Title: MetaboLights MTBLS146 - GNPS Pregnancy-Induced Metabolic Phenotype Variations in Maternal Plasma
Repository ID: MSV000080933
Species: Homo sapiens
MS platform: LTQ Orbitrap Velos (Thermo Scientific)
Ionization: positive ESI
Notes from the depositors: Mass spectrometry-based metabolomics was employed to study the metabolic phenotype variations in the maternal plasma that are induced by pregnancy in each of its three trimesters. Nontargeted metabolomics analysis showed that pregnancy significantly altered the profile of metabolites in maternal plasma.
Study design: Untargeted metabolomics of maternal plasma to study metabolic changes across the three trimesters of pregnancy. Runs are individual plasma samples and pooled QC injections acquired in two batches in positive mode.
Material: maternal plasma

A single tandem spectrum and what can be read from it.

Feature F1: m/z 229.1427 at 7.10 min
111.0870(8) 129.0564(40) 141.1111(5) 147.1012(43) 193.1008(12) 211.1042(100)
Ion formula probably C12H21O4+. A better scan would help confirm this. Much of the strong signal is not assigned to this ion.
